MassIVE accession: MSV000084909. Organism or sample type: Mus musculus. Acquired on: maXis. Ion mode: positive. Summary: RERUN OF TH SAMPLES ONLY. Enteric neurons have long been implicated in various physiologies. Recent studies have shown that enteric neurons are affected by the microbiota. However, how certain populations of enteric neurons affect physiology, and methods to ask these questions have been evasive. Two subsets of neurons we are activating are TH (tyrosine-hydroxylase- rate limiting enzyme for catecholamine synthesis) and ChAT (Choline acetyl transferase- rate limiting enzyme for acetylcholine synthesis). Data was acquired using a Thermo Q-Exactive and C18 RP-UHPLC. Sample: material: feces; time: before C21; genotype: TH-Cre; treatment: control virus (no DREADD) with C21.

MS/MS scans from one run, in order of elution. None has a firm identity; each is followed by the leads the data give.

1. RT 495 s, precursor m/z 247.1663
124.086  100 "C6H10N3+"
148.086  26 "C8H10N3+"
165.114  11
107.059  9 "C6H7N2+"
116.966  6
194.130  5
125.086  5
83.060  5 "C4H7N2+"
152.988  4
212.144  4
Tentative composition C12H19N6+. Confidence 0.74.

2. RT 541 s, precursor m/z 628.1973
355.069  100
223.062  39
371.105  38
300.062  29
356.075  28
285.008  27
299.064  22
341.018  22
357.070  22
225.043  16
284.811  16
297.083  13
Reads as siloxane background ion. This scan alone may not settle the call. Confidence 0.93.

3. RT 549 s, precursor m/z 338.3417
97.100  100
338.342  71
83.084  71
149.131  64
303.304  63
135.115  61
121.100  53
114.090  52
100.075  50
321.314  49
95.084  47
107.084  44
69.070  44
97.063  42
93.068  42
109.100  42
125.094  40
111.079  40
Candidate ion formulas, none certain: C22H44NO+, score 0.85. Top candidate: [M+H]+ of C22H43NO. Assuming C22H44NO+: fragments: 149.131 C11H17+, 135.115 C10H15+, 125.094 C8H13O+, 121.100 C9H13+, 114.090 C6H12NO+, 111.079 C7H11O+, 109.100 C8H13+, 107.084 C8H11+, 100.075 C5H10NO+, 97.100 C7H13+, 97.063 C6H9O+, 95.084 C7H11+, 93.068 C7H9+, 83.084 C6H11+, 69.070 C5H9+.

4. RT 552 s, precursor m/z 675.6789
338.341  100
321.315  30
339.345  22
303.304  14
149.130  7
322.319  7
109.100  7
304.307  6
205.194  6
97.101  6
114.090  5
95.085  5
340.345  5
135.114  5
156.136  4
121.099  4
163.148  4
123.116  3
Composition C44H87N2O2+; not identified further. This scan alone may not settle the call.

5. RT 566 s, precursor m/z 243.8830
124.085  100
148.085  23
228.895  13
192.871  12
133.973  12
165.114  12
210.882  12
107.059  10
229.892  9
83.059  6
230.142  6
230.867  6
No confident match or formula.

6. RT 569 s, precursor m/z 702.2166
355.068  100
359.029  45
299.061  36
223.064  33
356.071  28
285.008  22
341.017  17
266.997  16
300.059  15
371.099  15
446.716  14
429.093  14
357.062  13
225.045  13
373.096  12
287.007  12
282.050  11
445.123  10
Reads as siloxane background ion. Confidence 0.95.

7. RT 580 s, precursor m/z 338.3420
135.115  100 "C10H15+"
83.085  80 "C6H11+"
97.100  68 "C7H13+"
121.099  64 "C9H13+"
107.084  59 "C8H11+"
95.085  55 "C7H11+"
109.100  52 "C8H13+"
111.079  46 "C7H11O+"
149.132  45
338.341  44 "C22H44NO+ precursor"
114.089  43 "C6H12NO+"
97.064  39 "C6H9O+"
69.069  38 "C5H9+"
128.105  37 "C7H14NO+"
100.075  37 "C5H10NO+"
93.068  35 "C7H9+"
125.095  33 "C8H13O+"
163.147  32 "C12H19+"
Likely formula C22H43NO ([M+H]+, ion C22H44NO+). Confidence 0.95.

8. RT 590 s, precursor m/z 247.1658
124.085  100 "C6H10N3+"
148.085  35 "C8H10N3+"
107.059  10 "C6H7N2+"
165.112  9 "C8H13N4+"
125.087  5
83.058  4
80.947  3
Tentative composition C12H19N6+. Confidence 0.74.

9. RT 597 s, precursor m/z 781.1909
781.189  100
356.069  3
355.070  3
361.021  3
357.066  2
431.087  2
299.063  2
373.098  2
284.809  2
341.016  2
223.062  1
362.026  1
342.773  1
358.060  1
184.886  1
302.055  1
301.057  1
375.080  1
Reads as siloxane background ion. Confidence 0.95.

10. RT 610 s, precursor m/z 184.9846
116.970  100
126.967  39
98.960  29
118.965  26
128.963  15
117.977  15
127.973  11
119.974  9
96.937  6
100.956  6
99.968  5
Reads as inorganic or metal-containing ion. Confidence 0.80.

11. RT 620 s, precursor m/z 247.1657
124.086  100 "C6H10N3+"
148.086  14 "C8H10N3+"
194.865  10
230.887  10
125.090  9
165.113  9
117.957  9
107.059  7 "C6H7N2+"
135.970  5
149.089  5
232.872  5
193.873  4
242.869  4
211.882  3
Tentative composition C12H19N6+. This scan alone may not settle the call. Confidence 0.78.

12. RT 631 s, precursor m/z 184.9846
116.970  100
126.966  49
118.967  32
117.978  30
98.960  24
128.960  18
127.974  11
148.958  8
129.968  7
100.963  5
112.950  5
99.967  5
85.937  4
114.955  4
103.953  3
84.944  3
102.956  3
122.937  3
Reads as inorganic or metal-containing ion. Confidence 0.80.

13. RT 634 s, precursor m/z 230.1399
148.086  100 "C8H10N3+"
230.137  71 "C12H16N5+ precursor"
107.059  29 "C6H7N2+"
128.962  21
149.087  18
119.972  17
118.965  10
172.084  10
120.962  10
149.067  7
91.054  6 "C7H7+"
101.965  5
129.968  5
95.085  4 "C7H11+"
109.101  4 "C8H13+"
Tentative composition C12H16N5+. Another ion of the same compound would help confirm this. Confidence 0.64.

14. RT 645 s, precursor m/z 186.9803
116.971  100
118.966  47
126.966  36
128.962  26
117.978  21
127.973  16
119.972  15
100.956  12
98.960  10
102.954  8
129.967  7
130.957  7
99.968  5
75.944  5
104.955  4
Reads as inorganic or metal-containing ion. Confidence 0.80.

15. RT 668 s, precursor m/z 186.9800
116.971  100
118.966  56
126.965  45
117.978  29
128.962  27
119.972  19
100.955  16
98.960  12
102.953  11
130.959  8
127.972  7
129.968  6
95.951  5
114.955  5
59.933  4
Reads as inorganic or metal-containing ion. Confidence 0.80.

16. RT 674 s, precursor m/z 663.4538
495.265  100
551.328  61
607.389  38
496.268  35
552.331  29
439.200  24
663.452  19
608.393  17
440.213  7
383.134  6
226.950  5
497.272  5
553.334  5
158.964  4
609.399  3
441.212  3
Composition C42H64O4P+; not identified further.

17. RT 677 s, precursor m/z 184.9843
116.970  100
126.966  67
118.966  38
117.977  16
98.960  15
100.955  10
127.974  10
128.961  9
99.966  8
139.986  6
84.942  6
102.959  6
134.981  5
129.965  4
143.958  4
Reads as inorganic or metal-containing ion. Confidence 0.80.

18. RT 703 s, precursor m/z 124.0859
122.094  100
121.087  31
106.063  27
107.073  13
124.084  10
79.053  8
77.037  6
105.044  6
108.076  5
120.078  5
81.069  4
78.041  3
Small ions: 79.053 C6H7+, 77.037 C6H5+.

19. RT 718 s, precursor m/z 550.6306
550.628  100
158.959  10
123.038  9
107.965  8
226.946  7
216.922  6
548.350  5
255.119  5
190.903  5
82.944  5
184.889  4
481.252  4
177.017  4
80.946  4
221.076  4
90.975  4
Reads as inorganic or metal-containing ion. Confidence 0.65.

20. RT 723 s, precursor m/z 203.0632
203.063  100 "C11H11N2S+ precursor"
188.039  15 "C10H8N2S+•"
133.972  11
163.030  10 "C8H7N2S+"
164.040  8
159.090  8 "C10H11N2+"
170.082  7 "C11H10N2+•"
189.043  3
Likely formula C11H10N2S ([M+H]+, ion C11H11N2S+). Class: Benzimidazoles. Confidence 0.80.
Chance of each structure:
  1,6-dimethyl-[1,3]thiazolo[3,2-a]benzimidazole, Cc1ccc2c(c1)nc1scc(C)n12 as [M+H]+, p=0.27
  1,4-dimethyl-[1,3]thiazolo[3,2-a]benzimidazol-4-ium, Cc1csc2n1c1ccccc1[n+]2C as [M]+, p=0.15
  Cc1ccc2nc3scc(C)n3c2c1 as [M+H]+ (in silico), p=0.10
  something else, p=0.48

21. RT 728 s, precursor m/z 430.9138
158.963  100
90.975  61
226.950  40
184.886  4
Reads as salt cluster ion (C6H6O12Na7+). Confidence 0.84.

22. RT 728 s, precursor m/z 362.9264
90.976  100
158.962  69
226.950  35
Reads as salt cluster ion (C5H5O10Na6+). Confidence 0.94.

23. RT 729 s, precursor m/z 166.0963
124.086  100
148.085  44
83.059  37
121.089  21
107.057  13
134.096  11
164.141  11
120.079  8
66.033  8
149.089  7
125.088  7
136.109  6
Precursor loses H2O to 148.085, C2H2O to 124.086. Small ions: 148.085 C8H10N3+, 124.086 C6H10N3+, 83.059 C4H7N2+, 66.033 C4H4N+.

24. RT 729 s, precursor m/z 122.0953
122.095  100 "C8H12N+ precursor"
106.064  26 "C7H8N+"
107.071  23 "C7H9N+•"
79.053  15 "C6H7+"
120.079  9
77.038  6 "C6H5+"
105.043  4
81.069  3 "C6H9+"
95.048  3
80.053  2
108.074  2
94.064  1 "C6H8N+"
92.049  1 "C6H6N+"
Likely formula C8H11N ([M+H]+, ion C8H12N+). Confidence 0.89.
Chance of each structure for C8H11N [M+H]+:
  2,4,6-Trimethylpyridine, Cc1cc(C)nc(C)c1, p=0.21
  3,5-Xylidine, Cc1cc(C)cc(N)c1, p=0.04
  2,3-Xylidine, Cc1cccc(N)c1C, p=0.03
  2,4-Dimethylaniline, Cc1ccc(N)c(C)c1, p=0.03
  something else, p=0.69

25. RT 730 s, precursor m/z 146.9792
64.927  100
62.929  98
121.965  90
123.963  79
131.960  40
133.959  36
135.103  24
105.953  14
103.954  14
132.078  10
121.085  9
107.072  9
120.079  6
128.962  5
Reads as inorganic or metal-containing ion. Confidence 0.80.
